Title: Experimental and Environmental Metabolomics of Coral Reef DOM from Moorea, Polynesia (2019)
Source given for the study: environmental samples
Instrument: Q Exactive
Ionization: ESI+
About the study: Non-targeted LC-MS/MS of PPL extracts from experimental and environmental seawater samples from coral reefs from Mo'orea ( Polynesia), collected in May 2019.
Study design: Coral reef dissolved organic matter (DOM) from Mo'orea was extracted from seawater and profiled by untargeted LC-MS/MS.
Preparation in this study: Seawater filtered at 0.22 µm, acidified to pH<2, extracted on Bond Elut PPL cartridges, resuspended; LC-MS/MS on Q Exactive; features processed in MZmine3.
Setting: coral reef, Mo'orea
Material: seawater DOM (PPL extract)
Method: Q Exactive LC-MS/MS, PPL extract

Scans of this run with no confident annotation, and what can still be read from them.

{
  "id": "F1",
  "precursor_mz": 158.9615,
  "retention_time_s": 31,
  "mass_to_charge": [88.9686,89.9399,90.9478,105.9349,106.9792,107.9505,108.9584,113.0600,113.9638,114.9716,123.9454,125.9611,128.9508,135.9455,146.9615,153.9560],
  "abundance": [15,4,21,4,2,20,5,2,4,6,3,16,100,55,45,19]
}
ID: Likely inorganic or metal-containing ion.

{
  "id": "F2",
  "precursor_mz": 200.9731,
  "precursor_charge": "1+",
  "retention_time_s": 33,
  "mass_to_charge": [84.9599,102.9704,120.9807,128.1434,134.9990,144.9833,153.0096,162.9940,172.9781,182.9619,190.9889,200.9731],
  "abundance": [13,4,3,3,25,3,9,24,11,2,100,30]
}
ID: Probably not a sample metabolite as such: calcium adduct ion, CaC8H3NO3+.

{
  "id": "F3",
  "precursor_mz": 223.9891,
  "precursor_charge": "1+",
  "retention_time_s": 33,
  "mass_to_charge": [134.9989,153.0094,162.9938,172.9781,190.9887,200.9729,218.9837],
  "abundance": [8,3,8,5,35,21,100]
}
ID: Likely metal adduct ion.

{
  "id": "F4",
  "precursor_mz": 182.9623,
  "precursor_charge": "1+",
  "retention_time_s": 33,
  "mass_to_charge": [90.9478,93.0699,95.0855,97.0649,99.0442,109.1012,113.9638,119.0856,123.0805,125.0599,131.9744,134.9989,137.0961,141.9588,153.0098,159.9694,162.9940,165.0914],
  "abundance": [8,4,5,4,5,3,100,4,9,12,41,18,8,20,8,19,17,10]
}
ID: Likely inorganic or metal-containing ion. A better scan would help confirm this.

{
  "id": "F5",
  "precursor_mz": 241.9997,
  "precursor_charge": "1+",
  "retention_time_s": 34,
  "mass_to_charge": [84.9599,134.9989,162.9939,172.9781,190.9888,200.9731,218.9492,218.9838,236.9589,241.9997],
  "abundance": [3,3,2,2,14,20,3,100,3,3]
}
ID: Likely inorganic or metal-containing ion.

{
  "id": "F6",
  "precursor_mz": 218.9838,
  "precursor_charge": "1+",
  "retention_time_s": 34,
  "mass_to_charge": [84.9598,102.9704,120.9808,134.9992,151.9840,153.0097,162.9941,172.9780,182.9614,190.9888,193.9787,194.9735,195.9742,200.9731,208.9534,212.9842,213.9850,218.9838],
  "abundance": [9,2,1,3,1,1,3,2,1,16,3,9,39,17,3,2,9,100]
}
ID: Likely inorganic or metal-containing ion.

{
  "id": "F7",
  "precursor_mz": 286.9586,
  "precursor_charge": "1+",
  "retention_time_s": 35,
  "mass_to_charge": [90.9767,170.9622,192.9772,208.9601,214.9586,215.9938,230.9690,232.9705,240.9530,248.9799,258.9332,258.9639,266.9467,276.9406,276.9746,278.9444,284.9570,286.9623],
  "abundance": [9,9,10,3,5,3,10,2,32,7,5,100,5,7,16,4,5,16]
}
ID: Likely inorganic or metal-containing ion.

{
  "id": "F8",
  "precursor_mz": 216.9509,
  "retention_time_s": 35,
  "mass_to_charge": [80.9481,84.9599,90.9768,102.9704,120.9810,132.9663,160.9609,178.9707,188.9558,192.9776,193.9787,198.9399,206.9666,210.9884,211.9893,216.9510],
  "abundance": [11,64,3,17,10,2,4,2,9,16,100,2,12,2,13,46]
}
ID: Likely inorganic or metal-containing ion.

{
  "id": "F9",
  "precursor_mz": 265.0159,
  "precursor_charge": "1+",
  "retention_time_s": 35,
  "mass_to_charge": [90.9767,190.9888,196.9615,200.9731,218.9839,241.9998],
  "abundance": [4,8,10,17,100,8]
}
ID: Likely metal adduct ion.

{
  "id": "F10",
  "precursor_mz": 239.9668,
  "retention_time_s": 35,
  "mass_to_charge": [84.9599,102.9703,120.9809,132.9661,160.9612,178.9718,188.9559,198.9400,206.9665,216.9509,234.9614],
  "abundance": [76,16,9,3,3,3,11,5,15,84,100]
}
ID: Likely inorganic or metal-containing ion.

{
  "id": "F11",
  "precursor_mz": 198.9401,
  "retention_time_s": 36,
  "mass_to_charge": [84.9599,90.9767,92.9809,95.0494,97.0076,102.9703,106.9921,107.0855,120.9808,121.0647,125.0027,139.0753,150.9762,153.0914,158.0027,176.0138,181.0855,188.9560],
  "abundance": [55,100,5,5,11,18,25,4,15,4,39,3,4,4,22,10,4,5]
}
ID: Likely inorganic or metal-containing ion.

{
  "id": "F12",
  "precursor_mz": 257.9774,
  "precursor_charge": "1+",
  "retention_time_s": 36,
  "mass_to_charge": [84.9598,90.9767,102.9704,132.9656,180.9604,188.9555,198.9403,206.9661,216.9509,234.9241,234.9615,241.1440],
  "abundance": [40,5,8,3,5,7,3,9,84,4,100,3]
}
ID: Likely inorganic or metal-containing ion.

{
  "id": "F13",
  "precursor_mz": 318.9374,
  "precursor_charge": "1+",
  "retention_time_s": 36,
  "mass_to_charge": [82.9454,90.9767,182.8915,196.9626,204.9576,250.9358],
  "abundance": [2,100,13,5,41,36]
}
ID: Likely inorganic or metal-containing ion.

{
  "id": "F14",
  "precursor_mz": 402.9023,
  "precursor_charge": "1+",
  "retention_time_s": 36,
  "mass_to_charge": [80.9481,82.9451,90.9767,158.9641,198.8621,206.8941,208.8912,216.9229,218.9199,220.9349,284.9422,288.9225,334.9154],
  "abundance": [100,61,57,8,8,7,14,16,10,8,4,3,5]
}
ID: Likely inorganic or metal-containing ion.

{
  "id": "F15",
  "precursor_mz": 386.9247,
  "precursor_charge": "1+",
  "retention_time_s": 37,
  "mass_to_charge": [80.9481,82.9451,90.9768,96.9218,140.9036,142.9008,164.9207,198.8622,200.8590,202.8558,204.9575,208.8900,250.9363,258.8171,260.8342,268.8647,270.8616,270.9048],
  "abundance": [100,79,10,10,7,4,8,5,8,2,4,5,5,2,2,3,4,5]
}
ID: Likely inorganic or metal-containing ion.

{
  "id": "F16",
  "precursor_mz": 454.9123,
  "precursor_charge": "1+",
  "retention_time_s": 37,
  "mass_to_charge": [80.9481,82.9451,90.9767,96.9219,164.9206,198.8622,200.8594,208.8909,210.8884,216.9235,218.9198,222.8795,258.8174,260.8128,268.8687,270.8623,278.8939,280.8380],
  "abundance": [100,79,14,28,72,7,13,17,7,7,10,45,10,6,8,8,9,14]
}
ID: Likely inorganic or metal-containing ion.

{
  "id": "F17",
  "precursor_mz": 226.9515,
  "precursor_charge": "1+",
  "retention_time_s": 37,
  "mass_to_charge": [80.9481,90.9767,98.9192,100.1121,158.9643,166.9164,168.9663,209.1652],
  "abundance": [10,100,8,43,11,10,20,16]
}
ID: Probably not a sample metabolite as such: salt cluster ion, C3H3O6Na4+. A better scan would help confirm this.

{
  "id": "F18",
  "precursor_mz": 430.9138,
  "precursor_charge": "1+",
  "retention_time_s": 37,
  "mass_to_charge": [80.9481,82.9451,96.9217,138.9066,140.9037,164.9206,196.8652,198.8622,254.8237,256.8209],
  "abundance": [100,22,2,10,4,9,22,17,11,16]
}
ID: Likely inorganic or metal-containing ion.

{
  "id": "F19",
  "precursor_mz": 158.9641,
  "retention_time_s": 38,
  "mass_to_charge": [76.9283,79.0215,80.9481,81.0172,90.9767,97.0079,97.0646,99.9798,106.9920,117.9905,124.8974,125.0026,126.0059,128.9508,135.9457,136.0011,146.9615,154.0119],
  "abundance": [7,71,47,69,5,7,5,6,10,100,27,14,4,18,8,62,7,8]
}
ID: Likely inorganic or metal-containing ion. A better scan would help confirm this.

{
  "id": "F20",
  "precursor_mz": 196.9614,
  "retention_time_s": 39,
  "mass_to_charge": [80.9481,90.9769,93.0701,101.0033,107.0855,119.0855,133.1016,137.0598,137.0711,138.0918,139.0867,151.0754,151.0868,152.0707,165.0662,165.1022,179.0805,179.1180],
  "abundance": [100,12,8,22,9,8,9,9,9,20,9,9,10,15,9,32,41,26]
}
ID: Likely inorganic or metal-containing ion. A better scan would help confirm this.

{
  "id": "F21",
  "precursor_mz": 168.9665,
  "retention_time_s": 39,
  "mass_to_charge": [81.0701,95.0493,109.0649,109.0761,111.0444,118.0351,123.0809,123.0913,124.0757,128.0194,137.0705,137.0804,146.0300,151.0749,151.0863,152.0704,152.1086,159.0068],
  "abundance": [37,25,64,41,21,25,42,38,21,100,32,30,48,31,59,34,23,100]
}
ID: Unknown.

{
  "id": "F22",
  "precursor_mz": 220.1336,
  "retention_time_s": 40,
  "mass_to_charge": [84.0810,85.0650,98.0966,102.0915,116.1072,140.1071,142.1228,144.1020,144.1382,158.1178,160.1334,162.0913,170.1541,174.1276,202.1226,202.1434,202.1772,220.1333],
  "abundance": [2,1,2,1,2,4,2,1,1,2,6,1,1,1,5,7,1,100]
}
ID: Ion formula probably C13H18NO2+.
Peak assignments: 220.1333 C13H18NO2+ precursor; 202.1226 C13H16NO+ loss of H2O; 174.1276 C12H16N+ loss of CH2O2; 162.0913 C10H12NO+ loss of C3H6O; 144.1020 C7H14NO2+ loss of C6H4; 140.1071 C8H14NO+ loss of C5H4O; 116.1072 C6H14NO+ loss of C7H4O; 102.0915 C5H12NO+ loss of C8H6O; 98.0966 C6H12N+ loss of C7H6O2; 85.0650 C5H9O+ loss of C8H9NO; 84.0810 C5H10N+ loss of C8H8O2

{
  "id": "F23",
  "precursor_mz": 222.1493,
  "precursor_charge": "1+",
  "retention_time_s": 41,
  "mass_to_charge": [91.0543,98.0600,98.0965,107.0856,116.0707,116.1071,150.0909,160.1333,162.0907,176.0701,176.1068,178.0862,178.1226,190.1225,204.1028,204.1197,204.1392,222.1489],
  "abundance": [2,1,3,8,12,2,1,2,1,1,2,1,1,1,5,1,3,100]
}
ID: Ion formula probably C13H20NO2+.
Peak assignments: 222.1489 C13H20NO2+ precursor; 204.1392 C13H18NO+ loss of H2O; 190.1225 C12H16NO+ loss of CH4O; 178.1226 C11H16NO+ loss of C2H4O; 178.0862 C10H12NO2+ loss of C3H8; 176.1068 C11H14NO+ loss of C2H6O; 162.0907 C10H12NO+ loss of C3H8O; 150.0909 C9H12NO+ loss of C4H8O; 116.1071 C6H14NO+ loss of C7H6O; 116.0707 C5H10NO2+ loss of C8H10; 107.0856 C8H11+ loss of C5H9NO2; 98.0965 C6H12N+ loss of C7H8O2; 98.0600 C5H8NO+ loss of C8H12O; 91.0543 C7H7+ loss of C6H13NO2

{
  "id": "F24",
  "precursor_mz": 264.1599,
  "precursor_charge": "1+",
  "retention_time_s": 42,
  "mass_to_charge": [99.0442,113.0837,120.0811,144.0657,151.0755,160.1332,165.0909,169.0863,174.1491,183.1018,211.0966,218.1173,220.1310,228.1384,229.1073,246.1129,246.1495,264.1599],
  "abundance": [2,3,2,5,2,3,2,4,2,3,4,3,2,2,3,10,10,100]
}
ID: Ion formula probably C15H22NO3+.
Peak assignments: 264.1599 C15H22NO3+ precursor; 246.1495 C15H20NO2+ loss of H2O; 228.1384 C15H18NO+ loss of 2 H2O; 218.1173 C13H16NO2+ loss of C2H6O; 183.1018 C10H15O3+ loss of C5H7N; 169.0863 C9H13O3+ loss of C6H9N; 165.0909 C10H13O2+ loss of C5H9NO; 160.1332 C8H18NO2+ loss of C7H4O; 151.0755 C9H11O2+ loss of C6H11NO; 144.0657 C6H10NO3+ loss of C9H12; 120.0811 C8H10N+ loss of C7H12O3; 99.0442 C5H7O2+ loss of C10H15NO

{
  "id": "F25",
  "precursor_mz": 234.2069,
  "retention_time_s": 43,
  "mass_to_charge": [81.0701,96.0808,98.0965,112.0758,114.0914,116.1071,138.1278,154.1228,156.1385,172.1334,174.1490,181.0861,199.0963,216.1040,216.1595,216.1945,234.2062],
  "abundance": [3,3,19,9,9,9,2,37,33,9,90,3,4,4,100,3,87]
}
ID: Ion formula C12H28NO3+; adduct and structure open. A better scan would help confirm this.
Peak assignments: 234.2062 C12H28NO3+ precursor; 174.1490 C9H20NO2+ loss of C3H8O; 172.1334 C9H18NO2+ loss of C3H10O; 156.1385 C9H18NO+ loss of C3H10O2; 154.1228 C9H16NO+ loss of C3H12O2; 116.1071 C6H14NO+ loss of C6H14O2; 114.0914 C6H12NO+ loss of C6H16O2; 112.0758 C6H10NO+ loss of C6H18O2; 98.0965 C6H12N+ loss of C6H16O3
